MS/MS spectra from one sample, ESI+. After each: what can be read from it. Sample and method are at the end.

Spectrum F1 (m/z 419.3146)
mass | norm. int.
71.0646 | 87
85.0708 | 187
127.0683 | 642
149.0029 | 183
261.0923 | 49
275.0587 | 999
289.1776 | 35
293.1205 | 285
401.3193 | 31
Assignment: Composition C26H43O4+; not identified further. This scan alone may not settle the call. Much of the strong signal is not assigned to this ion. Retention time: 819 s.

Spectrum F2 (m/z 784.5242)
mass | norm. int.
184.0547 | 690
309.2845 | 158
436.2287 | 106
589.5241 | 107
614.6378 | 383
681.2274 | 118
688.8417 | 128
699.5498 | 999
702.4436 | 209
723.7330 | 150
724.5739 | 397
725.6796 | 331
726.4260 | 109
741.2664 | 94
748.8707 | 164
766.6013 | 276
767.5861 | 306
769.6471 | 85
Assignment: Best ion formula, uncertain: C48H70N3O6+. This ion alone may not settle the call. Much of the strong signal is not assigned to this ion. Retention time: 864 s.

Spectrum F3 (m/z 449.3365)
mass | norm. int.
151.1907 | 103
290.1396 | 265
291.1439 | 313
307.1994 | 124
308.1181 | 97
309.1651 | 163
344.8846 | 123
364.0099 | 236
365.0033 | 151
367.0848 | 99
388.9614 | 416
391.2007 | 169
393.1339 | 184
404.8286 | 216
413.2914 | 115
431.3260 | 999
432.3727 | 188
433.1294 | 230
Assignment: Best ion formula, uncertain: C26H45N2O4+. Retention time: 841 s.

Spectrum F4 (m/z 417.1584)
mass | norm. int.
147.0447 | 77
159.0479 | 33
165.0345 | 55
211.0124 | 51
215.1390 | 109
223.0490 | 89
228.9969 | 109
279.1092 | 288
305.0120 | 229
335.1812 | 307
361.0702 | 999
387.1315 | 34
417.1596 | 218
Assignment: Best ion formula, uncertain: C19H31O6P2+. This scan alone may not settle the call. Much of the strong signal is not assigned to this ion. Retention time: 751 s.

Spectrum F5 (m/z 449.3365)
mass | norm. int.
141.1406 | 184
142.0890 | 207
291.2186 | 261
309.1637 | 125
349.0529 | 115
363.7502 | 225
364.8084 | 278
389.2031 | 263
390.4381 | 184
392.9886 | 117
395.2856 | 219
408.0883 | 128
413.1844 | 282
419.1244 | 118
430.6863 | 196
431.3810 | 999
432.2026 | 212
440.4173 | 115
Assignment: Best ion formula, uncertain: C26H45N2O4+. This scan alone may not settle the call. Much of the strong signal is not assigned to this ion. Retention time: 812 s.

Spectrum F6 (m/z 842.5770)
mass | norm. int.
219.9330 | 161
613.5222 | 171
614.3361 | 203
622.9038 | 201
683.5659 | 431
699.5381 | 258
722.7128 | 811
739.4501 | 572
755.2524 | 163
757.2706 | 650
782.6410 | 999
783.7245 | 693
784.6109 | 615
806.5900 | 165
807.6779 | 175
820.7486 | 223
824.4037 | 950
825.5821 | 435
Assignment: Best ion formula, uncertain: C50H76N5O6+. This ion alone may not settle the call. Retention time: 871 s.

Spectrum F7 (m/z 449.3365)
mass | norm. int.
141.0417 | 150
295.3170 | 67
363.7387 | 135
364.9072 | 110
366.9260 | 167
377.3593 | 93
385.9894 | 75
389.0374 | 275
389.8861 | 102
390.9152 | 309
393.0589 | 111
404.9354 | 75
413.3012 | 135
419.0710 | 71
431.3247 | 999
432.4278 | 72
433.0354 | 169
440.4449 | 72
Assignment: Best ion formula, uncertain: C26H45N2O4+. Retention time: 741 s.

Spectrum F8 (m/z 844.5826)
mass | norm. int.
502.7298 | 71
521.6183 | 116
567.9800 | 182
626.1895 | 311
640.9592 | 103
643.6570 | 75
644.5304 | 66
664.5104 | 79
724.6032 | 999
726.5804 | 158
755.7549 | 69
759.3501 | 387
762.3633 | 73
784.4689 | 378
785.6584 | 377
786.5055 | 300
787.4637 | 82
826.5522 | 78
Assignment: Best ion formula, uncertain: C49H83NO8P+. This scan alone may not settle the call. Retention time: 855 s.

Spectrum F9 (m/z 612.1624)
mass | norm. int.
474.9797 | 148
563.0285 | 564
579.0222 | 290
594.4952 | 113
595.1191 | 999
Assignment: Likely siloxane background ion. This scan alone may not settle the call. (p = 0.93). Retention time: 842 s.

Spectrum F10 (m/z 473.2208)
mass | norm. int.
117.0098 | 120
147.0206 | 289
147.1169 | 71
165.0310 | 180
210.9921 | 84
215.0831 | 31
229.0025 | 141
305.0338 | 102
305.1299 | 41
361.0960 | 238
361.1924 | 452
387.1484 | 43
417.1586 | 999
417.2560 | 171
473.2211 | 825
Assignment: Mass differences fit C4H8 to 417.1586. Small ions: 147.1169 C11H15+. No confident formula. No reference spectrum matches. Retention time: 751 s.

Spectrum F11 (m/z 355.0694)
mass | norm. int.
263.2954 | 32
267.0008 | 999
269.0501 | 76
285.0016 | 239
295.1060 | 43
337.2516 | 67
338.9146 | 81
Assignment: Likely siloxane background ion. This scan alone may not settle the call. (p = 0.93). Retention time: 786 s.

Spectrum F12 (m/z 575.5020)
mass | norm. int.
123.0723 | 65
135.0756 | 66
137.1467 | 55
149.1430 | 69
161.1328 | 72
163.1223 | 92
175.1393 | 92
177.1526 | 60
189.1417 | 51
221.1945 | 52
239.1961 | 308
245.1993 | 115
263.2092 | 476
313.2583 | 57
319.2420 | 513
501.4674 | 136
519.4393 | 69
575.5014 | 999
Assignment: Composition C37H67O4+; not identified further. This scan alone may not settle the call. Much of the strong signal is not assigned to this ion. Retention time: 900 s.

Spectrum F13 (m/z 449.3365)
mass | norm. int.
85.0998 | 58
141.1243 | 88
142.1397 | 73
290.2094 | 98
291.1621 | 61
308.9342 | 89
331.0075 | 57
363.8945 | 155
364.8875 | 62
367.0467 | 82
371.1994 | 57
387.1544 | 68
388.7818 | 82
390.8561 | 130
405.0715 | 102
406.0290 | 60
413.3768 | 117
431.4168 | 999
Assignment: Best ion formula, uncertain: C26H45N2O4+. This scan alone may not settle the call. Much of the strong signal is not assigned to this ion. Retention time: 767 s.

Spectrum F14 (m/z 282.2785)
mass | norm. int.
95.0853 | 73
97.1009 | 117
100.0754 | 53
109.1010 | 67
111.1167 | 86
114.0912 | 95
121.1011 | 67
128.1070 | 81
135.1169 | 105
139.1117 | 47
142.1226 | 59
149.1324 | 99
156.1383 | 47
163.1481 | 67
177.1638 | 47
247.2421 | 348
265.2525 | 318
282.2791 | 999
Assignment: Tentatively the lipid FA 18:1 amide (C18H35NO, [M+H]+). (p = 0.61). Retention time: 831 s.
Peaks: 282.2791: precursor | 265.2525: C18H33O+ | 247.2421: C18H31+ | 156.1383: C9H18NO+ | 149.1324: C11H17+ | 142.1226: C8H16NO+ | 139.1117: C9H15O+ | 135.1169: C10H15+ | 128.1070: C7H14NO+ | 121.1011: C9H13+ | 114.0912: C6H12NO+ | 111.1167: C8H15+ | 109.1010: C8H13+ | 100.0754: C5H10NO+ | 97.1009: C7H13+ | 95.0853: C7H11+

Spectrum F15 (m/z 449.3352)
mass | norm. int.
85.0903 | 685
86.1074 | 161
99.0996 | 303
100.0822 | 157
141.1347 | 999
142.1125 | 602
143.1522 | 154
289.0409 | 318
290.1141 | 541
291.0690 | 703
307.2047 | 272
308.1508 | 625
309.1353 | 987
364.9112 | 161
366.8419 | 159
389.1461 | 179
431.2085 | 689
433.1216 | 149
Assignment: Best ion formula, uncertain: C26H45N2O4+. This scan alone may not settle the call. Much of the strong signal is not assigned to this ion. Retention time: 882 s.

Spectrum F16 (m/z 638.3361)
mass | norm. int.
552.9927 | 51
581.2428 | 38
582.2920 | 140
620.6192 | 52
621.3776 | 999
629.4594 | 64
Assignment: Best ion formula, uncertain: C33H54NO7P2+. This ion alone may not settle the call. Much of the strong signal is not assigned to this ion. Retention time: 745 s.

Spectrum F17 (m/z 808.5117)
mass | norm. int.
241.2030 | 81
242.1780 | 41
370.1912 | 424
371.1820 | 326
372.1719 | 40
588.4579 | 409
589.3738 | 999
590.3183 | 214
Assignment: Best ion formula, uncertain: C48H69N3NaO6+. What was isolated is the M+2 isotope of that ion. (p = 0.53). Retention time: 859 s.

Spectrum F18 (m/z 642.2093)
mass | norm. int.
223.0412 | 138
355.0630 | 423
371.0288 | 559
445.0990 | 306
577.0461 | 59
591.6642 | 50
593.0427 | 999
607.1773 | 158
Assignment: Likely siloxane background ion. This scan alone may not settle the call. (p = 0.93). Retention time: 777 s.

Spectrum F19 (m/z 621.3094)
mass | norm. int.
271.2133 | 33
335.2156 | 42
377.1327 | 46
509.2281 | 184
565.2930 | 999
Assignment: Composition C33H51O7P2+; not identified further. This scan alone may not settle the call. Much of the strong signal is not assigned to this ion. Retention time: 775 s.

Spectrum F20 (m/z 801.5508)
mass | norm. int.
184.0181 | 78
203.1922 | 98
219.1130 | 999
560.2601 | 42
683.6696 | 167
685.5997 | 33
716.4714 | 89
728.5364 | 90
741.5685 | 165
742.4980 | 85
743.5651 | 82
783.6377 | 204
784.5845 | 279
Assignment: [M+NH4]+ of C48H69N3O6; a weak lead is Irganox 3114, CC(C)(C)c1cc(Cn2c(=O)n(Cc3cc(C(C)(C)C)c(O)c(C(C)(C)C)c3)c(=O)n(Cc3cc(C(C)(C)C)c(O)c(C(C)(C)C)c3)c2=O)cc(C(C)(C)C)c1O or something close to it. This scan alone may not settle the call. (p = 0.67). Retention time: 874 s.
Ranked candidates for C48H69N3O6 [M+NH4]+: Irganox 3114, CC(C)(C)c1cc(Cn2c(=O)n(Cc3cc(C(C)(C)C)c(O)c(C(C)(C)C)c3)c(=O)n(Cc3cc(C(C)(C)C)c(O)c(C(C)(C)C)c3)c2=O)cc(C(C)(C)C)c1O: 28% | other: 72%
Peaks: 728.5364: C46H70N3O4+ | 219.1130: C12H15N2O2+

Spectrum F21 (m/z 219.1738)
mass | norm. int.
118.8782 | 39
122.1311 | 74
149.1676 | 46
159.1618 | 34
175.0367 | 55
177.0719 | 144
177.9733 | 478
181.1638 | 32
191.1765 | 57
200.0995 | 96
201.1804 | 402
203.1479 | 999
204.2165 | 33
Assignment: Best ion formula, uncertain: C15H23O+. This scan alone may not settle the call. Much of the strong signal is not assigned to this ion. Retention time: 867 s.

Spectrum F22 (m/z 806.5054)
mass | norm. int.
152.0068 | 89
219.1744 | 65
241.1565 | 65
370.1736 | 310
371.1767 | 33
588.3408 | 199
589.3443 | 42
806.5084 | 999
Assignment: [M+Na]+ of C48H69N3O6; a weak lead is CC(C)Cc1cc(Cn2c(=O)n(Cc3cc(CC(C)C)c(O)c(C(C)(C)C)c3)c(=O)n(Cc3cc(CC(C)C)c(O)c(C(C)(C)C)c3)c2=O)cc(C(C)(C)C)c1O or something close to it. Likely class: Benzene and substituted derivatives. (p = 0.51). Retention time: 852 s.
Ranked candidates for C48H69N3O6 [M+Na]+: Irganox 3114, CC(C)(C)c1cc(Cn2c(=O)n(Cc3cc(C(C)(C)C)c(O)c(C(C)(C)C)c3)c(=O)n(Cc3cc(C(C)(C)C)c(O)c(C(C)(C)C)c3)c2=O)cc(C(C)(C)C)c1O: 30% | CC(C)Cc1cc(Cn2c(=O)n(Cc3cc(CC(C)C)c(O)c(C(C)(C)C)c3)c(=O)n(Cc3cc(CC(C)C)c(O)c(C(C)(C)C)c3)c2=O)cc(C(C)(C)C)c1O: 3% | other: 67%
Peaks: 806.5084: precursor | 370.1736: C18H25N3NaO4+ | 241.1565: C15H22NaO+ | 219.1744: C15H23O+ | 152.0068: C3H3N3NaO3+

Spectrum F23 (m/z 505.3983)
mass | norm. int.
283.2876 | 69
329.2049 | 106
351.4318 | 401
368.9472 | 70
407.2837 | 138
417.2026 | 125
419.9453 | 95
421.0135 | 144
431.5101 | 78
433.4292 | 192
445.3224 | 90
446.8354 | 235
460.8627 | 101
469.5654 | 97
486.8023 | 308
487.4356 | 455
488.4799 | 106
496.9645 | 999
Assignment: Best ion formula, uncertain: C30H53N2O4+. This scan alone may not settle the call. Retention time: 884 s.

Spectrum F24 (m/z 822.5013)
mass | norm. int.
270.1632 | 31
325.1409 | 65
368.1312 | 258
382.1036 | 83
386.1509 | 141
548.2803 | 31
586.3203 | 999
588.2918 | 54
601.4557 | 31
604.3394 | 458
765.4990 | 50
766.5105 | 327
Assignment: Likely formula C48H69N3O7 ([M+Na]+, ion C48H69N3NaO7+). This scan alone may not settle the call. (p = 0.83). Retention time: 815 s.
Ranked candidates for C48H69N3O7 [M+Na]+: CC(C)(C)c1cc(Cn2c(=O)n(Cc3cc(C(C)(C)C)c(O)c(C(C)(C)C)c3)c(=O)n(Cc3cc(C(C)(C)C)c(O)c(C(C)(C)CO)c3)c2=O)cc(C(C)(C)C)c1O (in silico): 5% | CC(C)(C)c1cc(Cn2c(=O)n(Cc3cc(C(C)(C)C)c(O)c(C(C)(C)C)c3)c(=O)n(C(O)c3cc(C(C)(C)C)c(O)c(C(C)(C)C)c3)c2=O)cc(C(C)(C)C)c1O (in silico): 3% | CC(C)(C)c1cc(Cn2c(=O)n(Cc3cc(C(C)(C)C)c(O)c(C(C)(C)C)c3)c(=O)n(Cc3cc(C(C)(C)C)c(O)c(C(C)(C)C)c3O)c2=O)cc(C(C)(C)C)c1O (in silico): 3% | other: 89%
Peaks: 766.5105: C46H69N3NaO5+ | 588.2918: C33H43NNaO7+ | 368.1312: C27H16N2+• | 325.1409: C18H22NaO4+

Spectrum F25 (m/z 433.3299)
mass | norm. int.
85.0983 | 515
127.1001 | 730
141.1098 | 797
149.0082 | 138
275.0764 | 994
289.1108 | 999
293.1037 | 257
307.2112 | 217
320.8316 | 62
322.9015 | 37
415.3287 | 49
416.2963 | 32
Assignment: Best ion formula, uncertain: C27H45O4+. This scan alone may not settle the call. Much of the strong signal is not assigned to this ion. Retention time: 863 s.

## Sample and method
Source: Homo sapiens
Material: plasma
Extract: modified Folch chloroform/methanol
Method: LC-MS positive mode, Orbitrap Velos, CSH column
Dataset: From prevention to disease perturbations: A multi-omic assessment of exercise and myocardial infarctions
